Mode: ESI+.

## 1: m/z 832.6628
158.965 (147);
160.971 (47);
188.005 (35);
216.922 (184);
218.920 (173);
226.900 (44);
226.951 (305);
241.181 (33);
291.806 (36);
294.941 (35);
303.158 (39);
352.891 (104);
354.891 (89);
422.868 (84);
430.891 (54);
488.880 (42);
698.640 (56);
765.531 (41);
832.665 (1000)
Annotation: Composition C48H91NNaO8+; not identified further. This ion alone may not settle the call. Elutes at 615 s.

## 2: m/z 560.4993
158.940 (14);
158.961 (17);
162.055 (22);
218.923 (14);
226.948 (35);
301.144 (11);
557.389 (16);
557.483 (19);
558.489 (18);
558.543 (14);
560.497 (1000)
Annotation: Reads as inorganic or metal-containing ion. A better scan would help confirm this. Elutes at 564 s.

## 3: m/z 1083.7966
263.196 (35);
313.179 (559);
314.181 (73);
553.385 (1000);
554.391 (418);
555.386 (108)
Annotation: Best ion formula, uncertain: C60H116NaO10S2+. This ion alone may not settle the call. Much of the strong signal is not assigned to this ion. Elutes at 535 s.

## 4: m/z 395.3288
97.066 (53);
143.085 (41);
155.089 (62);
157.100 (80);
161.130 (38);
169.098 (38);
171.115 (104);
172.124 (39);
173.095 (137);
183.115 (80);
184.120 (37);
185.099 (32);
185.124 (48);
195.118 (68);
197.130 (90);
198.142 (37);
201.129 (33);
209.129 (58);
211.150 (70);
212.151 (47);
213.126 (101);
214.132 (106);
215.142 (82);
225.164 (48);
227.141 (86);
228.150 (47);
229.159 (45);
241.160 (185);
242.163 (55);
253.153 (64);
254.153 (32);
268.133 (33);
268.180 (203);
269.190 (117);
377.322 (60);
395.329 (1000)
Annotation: Likely formula C28H42O ([M+H]+, ion C28H43O+). Likely class: Steroids and steroid derivatives. Elutes at 547 s.
Structure candidates for C28H42O [M+H]+, most likely first: CC(C)C(C)CCC(C)C1CCC2=C3C=CC4=CC(=O)CCC4(C)C3CCC21C, p=0.20; Cc1c2c(cc3c1CCC1(C)C3CCC1C(C)CCC(C)C(C)C)CCC(=O)C2, p=0.17; none of these, p=0.63
Fragment ions: 395.329: C28H43O+ (precursor); 377.322: C28H41+ (loss of H2O); 269.190: C19H25O+; 241.160: C17H21O+; 229.159: C16H21O+; 227.141: C16H19O+; 225.164: C17H21+; 215.142: C15H19O+; 213.126: C15H17O+; 211.150: C16H19+; 201.129: C14H17O+; 197.130: C15H17+; 195.118: C15H15+; 183.115: C14H15+; 173.095: C12H13O+; 171.115: C13H15+; 157.100: C12H13+; 143.085: C11H11+; 97.066: C6H9O+

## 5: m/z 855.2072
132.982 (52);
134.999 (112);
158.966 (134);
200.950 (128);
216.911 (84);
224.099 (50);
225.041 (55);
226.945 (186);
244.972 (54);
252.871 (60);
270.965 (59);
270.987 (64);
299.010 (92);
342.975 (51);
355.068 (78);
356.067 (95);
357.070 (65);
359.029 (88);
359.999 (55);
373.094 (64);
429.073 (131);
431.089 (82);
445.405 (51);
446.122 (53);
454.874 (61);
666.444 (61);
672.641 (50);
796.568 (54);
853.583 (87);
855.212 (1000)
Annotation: Best ion formula, uncertain: C42H40NaO18+. A better scan would help confirm this. Elutes at 564 s.
Fragment ions: 855.212: C42H40NaO18+ (precursor); 244.972: C2H6NaO12+; 225.041: C10H9O6+; 200.950: C2HO11+

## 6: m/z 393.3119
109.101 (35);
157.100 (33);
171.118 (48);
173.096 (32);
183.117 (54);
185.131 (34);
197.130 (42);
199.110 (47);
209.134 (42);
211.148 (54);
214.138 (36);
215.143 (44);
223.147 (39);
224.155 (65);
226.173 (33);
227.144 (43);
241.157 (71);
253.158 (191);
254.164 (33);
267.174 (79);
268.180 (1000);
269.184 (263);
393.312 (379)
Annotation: Ranked ion formulas (unconfirmed): C28H41O+, score 0.64. Assuming C28H41O+: fragment formulas: 267.174 C19H23O+, 253.158 C18H21O+, 241.157 C17H21O+, 227.144 C16H19O+, 215.143 C15H19O+, 211.148 C16H19+, 209.134 C16H17+, 199.110 C14H15O+, 197.130 C15H17+, 183.117 C14H15+, 171.118 C13H15+. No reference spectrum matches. Elutes at 537 s.

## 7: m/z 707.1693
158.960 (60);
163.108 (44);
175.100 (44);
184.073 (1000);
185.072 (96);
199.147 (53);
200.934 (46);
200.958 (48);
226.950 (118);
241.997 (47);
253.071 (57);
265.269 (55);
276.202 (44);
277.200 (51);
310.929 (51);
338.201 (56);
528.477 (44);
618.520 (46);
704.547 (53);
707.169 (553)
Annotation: Reads as siloxane background ion. A better scan would help confirm this. Elutes at 519 s.

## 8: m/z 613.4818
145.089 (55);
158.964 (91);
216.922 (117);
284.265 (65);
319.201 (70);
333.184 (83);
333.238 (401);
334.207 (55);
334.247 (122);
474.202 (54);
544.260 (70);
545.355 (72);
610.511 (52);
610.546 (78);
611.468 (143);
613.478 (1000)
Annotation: Likely formula C39H64O5 ([M+H]+, ion C39H65O5+). Elutes at 553 s.

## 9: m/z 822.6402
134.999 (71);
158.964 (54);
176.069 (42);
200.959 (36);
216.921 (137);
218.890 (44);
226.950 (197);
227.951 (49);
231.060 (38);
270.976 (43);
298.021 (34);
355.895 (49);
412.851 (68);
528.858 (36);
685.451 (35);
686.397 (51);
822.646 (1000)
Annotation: Best ion formula, uncertain: C46H89NNaO9+. This ion alone may not settle the call. Elutes at 611 s.

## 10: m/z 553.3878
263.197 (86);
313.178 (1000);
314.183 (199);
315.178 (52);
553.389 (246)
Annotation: Likely formula C30H58O5S ([M+Na]+, ion C30H58NaO5S+). Elutes at 532 s.
Structure candidates for C30H58O5S [M+Na]+, most likely first: Didodecyl 3,3'-sulphinylbispropionate, CCCCCCCCCCCCOC(=O)CC[S+]([O-])CCC(=O)OCCCCCCCCCCCC, p=0.37; none of these, p=0.63
Fragment ions: 553.389: C30H58NaO5S+ (precursor); 313.178: C15H30NaO3S+; 263.197: C15H28NaO2+

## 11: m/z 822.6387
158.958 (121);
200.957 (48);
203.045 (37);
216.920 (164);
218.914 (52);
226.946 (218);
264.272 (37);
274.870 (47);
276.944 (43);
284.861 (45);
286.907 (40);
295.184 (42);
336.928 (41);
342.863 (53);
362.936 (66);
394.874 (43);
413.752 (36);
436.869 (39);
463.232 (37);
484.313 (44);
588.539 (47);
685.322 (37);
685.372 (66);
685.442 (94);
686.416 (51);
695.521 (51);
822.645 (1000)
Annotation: Best ion formula, uncertain: C46H89NNaO9+. A better scan would help confirm this. Elutes at 605 s.

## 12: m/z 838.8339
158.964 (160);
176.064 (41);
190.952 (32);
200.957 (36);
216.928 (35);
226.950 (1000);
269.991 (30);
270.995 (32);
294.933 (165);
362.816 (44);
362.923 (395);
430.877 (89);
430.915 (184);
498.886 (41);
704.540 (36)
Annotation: Probably not a sample metabolite as such: salt cluster ion, C12H8O20F6Na11+. Elutes at 622 s.

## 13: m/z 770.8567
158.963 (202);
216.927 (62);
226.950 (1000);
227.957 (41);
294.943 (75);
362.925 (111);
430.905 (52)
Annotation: Probably not a sample metabolite as such: salt cluster ion, C11H7O18F6Na10+. A better scan would help confirm this. Elutes at 624 s.

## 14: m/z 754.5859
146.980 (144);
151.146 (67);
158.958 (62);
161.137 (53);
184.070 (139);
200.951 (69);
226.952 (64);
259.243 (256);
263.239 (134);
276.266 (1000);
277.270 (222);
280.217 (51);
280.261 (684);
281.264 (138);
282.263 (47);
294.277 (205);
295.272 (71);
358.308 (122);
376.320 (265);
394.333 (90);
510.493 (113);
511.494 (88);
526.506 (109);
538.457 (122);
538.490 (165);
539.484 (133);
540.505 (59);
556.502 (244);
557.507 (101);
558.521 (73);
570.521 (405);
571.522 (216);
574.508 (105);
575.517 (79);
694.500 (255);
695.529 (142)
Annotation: A weak lead: HexCer 37:3;O3, C43H79NO9, [M+H]+. Elutes at 526 s.
Fragment ions: 570.521: C38H68NO2+; 558.521: C37H68NO2+; 556.502: C37H66NO2+; 510.493: C32H64NO3+; 394.333: C24H44NO3+; 376.320: C24H42NO2+; 358.308: C24H40NO+; 294.277: C19H36NO+; 280.261: C18H34NO+; 276.266: C19H34N+; 263.239: C18H31O+; 259.243: C19H31+; 151.146: C11H19+

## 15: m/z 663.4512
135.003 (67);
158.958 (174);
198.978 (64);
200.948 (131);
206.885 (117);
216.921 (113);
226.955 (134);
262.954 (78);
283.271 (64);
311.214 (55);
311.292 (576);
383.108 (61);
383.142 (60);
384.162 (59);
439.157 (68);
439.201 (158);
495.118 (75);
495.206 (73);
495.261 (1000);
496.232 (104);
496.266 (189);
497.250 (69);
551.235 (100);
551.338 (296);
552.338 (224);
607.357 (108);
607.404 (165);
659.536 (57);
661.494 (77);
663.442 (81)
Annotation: Best ion formula, uncertain: C42H64O4P+. Elutes at 597 s.

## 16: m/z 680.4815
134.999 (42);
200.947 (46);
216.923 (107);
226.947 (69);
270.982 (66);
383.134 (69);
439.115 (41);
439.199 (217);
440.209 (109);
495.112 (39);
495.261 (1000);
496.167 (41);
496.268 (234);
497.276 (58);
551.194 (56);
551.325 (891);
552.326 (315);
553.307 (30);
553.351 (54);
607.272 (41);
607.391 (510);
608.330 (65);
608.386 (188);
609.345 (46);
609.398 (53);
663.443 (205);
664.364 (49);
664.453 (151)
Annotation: Best ion formula, uncertain: C42H67NO4P+. Elutes at 594 s.
Fragment ions: 664.453: C41H63NO4P+ (loss of CH4); 608.386: C37H55NO4P+ (loss of C5H12); 607.391: C38H56O4P+ (loss of C4H11N); 551.325: C34H48O4P+; 497.276: C30H42O4P+; 495.261: C30H40O4P+; 439.199: C26H32O4P+

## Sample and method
Source given for the study: animalia
Mass spectrometer: maXis
Preparation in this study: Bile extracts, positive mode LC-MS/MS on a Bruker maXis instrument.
Material: bile
Method: positive mode LC-MS/MS, maXis
Project: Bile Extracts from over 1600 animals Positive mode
